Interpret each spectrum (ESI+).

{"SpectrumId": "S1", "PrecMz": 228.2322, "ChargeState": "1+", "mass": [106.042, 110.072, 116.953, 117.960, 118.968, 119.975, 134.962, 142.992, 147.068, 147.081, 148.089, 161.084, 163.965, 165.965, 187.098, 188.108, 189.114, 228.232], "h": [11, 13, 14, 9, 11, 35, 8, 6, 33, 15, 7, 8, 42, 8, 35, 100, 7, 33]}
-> Best ion formula, uncertain: C14H30NO+. The call may need more than this one scan. Some main peaks are unassigned, so the spectrum may be mixed. Observed at 7.0 min.

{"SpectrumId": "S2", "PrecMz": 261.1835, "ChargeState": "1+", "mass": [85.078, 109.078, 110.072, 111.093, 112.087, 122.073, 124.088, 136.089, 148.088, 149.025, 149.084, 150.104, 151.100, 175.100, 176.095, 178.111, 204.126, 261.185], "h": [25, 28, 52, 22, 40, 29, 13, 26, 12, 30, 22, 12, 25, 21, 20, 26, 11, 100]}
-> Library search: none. No confident formula. Fragments with one fitting formula: 112.087 C5H10N3+, 110.072 C5H8N3+. Commonly read as 110.072 (histidine immonium), though other structures fit. Observed at 7.0 min.

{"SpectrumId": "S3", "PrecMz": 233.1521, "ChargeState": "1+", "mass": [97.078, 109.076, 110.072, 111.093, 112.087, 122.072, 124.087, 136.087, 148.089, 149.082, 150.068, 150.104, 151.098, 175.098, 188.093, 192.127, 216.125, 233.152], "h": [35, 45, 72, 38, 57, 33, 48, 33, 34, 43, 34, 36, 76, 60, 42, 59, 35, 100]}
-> Best ion formula, uncertain: C11H17N6+. The call may need more than this one scan. Observed at 6.0 min.
Peak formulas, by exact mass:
  233.152: precursor
  216.125: C11H14N5+
  188.093: C9H10N5+
  175.098: C9H11N4+
  151.098: C7H11N4+
  149.082: C7H9N4+
  136.087: C7H10N3+
  124.087: C6H10N3+
  122.072: C6H8N3+
  112.087: C5H10N3+
  110.072: C5H8N3+
  109.076: C6H9N2+

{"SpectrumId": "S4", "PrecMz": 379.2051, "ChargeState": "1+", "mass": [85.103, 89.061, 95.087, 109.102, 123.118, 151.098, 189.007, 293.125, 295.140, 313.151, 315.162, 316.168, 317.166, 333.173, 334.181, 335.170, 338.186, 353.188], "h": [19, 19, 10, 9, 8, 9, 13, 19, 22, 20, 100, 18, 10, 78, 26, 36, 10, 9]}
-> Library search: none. No confident formula. Fragments with one fitting formula: 123.118 C9H15+, 109.102 C8H13+. Observed at 5.8 min.

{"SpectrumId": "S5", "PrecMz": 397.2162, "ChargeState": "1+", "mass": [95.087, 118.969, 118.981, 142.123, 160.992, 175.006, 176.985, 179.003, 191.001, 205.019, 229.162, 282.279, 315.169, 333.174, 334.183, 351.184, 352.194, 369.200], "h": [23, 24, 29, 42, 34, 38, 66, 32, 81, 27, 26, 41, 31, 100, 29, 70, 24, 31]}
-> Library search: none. No confident formula. Observed at 5.8 min.

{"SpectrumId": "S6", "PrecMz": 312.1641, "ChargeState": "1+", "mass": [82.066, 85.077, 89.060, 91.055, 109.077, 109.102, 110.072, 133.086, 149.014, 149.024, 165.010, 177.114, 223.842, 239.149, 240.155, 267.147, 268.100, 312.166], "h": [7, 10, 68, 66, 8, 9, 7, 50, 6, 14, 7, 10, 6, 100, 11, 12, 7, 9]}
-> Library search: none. Ranked ion formulas (unconfirmed): C12H26NO8+ 0.20. Fragments with one fitting formula: 109.077 C6H9N2+, 91.055 C7H7+, 89.060 C4H9O2+. Commonly read as 91.055 (benzyl or tropylium), 89.060 (polyethylene glycol unit), though other structures fit. Observed at 6.4 min.

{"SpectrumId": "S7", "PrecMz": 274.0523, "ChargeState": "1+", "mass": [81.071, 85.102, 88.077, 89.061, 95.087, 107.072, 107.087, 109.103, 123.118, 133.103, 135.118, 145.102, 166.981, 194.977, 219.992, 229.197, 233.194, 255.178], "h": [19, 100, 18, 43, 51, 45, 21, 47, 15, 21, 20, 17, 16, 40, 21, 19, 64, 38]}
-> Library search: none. No confident formula. Observed at 5.5 min.

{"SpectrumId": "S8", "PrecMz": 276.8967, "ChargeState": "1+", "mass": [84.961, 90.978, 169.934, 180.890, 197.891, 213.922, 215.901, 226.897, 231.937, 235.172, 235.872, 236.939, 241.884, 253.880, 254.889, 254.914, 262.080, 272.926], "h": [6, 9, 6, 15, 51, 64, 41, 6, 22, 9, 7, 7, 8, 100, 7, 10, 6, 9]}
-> Likely inorganic or metal-containing ion. Observed at 0.9 min.

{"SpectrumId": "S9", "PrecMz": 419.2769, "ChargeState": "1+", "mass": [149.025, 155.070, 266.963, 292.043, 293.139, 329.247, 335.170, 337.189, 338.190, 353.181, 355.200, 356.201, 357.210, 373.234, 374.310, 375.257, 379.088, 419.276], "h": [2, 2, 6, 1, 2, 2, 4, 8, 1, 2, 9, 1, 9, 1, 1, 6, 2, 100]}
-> Composition C23H40NaO5+; not identified further. This ion alone may not settle the call. Observed at 5.5 min.

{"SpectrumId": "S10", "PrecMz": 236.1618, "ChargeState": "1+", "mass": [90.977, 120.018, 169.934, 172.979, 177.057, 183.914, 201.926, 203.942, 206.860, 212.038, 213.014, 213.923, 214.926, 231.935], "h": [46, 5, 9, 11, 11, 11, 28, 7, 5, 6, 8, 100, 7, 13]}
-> Likely inorganic or metal-containing ion. Observed at 3.7 min.

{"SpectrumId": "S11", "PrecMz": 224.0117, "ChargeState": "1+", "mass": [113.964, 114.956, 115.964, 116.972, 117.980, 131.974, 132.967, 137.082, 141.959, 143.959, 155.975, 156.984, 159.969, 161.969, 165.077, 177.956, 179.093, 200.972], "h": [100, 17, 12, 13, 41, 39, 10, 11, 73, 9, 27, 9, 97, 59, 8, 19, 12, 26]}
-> Likely inorganic or metal-containing ion. Observed at 6.1 min.

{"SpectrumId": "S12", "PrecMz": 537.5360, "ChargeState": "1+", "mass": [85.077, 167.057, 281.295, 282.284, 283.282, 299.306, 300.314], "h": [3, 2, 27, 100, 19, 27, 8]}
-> Best ion formula, uncertain: C34H69N2O2+. The call may need more than this one scan. Some main peaks are unassigned, so the spectrum may be mixed. Observed at 6.9 min.

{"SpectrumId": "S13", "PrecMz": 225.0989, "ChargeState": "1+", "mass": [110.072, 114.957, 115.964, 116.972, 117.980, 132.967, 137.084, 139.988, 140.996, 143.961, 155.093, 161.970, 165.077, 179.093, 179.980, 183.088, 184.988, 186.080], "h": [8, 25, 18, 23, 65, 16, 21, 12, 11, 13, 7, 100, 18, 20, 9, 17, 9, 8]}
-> Best ion formula, uncertain: C9H13N4O3+. The call may need more than this one scan. Some main peaks are unassigned, so the spectrum may be mixed. Observed at 6.6 min.

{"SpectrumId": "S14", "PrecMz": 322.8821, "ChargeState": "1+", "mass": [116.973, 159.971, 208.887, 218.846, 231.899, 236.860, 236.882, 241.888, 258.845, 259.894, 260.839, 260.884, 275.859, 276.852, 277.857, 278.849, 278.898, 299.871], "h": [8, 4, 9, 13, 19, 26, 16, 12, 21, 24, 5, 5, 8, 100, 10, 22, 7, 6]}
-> Likely inorganic or metal-containing ion. Observed at 7.8 min.

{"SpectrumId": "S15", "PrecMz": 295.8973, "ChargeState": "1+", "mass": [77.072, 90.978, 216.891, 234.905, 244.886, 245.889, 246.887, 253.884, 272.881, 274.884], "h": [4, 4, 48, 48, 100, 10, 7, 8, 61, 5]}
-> Likely inorganic or metal-containing ion. Observed at 0.6 min.

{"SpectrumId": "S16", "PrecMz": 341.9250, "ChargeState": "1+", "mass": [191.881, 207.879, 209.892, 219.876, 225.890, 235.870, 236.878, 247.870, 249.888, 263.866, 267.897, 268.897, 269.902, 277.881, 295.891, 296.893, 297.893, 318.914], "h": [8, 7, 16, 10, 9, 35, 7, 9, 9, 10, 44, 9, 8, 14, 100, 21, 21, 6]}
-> Likely inorganic or metal-containing ion. Observed at 7.8 min.

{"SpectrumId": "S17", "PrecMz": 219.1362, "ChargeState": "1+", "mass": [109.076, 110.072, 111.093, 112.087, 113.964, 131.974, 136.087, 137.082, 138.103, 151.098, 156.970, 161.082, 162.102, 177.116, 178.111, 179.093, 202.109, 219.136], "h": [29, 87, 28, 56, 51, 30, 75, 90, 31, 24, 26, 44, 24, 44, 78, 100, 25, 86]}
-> Best ion formula, uncertain: C10H15N6+. This ion alone may not settle the call. Observed at 5.9 min.

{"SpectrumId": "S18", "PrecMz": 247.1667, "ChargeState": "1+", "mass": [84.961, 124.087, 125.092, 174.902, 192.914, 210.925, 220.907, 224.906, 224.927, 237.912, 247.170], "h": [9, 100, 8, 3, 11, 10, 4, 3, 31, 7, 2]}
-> Best ion formula, uncertain: C12H19N6+. Observed at 1.1 min.
Peak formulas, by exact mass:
  247.170: precursor
  124.087: C6H10N3+

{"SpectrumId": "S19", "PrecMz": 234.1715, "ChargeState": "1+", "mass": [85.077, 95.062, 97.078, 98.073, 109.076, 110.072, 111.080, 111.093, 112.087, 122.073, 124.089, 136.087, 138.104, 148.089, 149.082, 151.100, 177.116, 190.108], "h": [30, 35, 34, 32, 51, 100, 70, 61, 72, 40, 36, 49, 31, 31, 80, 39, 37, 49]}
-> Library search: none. No confident formula. Fragments with one fitting formula: 136.087 C7H10N3+, 110.072 C5H8N3+, 109.076 C6H9N2+. Commonly read as 110.072 (histidine immonium), though other structures fit. Observed at 7.4 min.

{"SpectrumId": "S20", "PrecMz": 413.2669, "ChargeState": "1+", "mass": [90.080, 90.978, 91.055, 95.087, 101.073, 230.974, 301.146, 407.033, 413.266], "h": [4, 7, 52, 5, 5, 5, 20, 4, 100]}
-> Composition C24H38NaO4+; not identified further. Likely class: Benzene and substituted derivatives. This scan alone may not settle the call. Observed at 5.4 min.
Candidates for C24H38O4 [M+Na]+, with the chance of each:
  Diisooctyl phthalate, CC(C)CCCCCOC(=O)c1ccccc1C(=O)OCCCCCC(C)C, p=30%
  Dioctyl Phthalate, CCCCCCCCOC(=O)c1ccccc1C(=O)OCCCCCCCC, p=5%
  none of these, p=65%
Peak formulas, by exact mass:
  413.266: precursor
  91.055: C7H7+

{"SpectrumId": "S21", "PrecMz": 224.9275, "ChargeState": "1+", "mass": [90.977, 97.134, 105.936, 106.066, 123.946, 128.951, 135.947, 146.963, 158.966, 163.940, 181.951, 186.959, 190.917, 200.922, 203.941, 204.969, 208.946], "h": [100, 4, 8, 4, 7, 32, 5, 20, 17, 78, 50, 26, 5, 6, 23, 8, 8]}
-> Likely inorganic or metal-containing ion. Observed at 2.1 min.

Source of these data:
Listed for the study as a whole: Homo sapiens, environmental samples
Instrument: Orbitrap (Q-Exactive)
Study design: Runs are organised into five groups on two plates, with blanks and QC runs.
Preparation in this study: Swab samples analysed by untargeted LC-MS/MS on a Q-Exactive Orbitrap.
Sample metadata: material: swab
Repository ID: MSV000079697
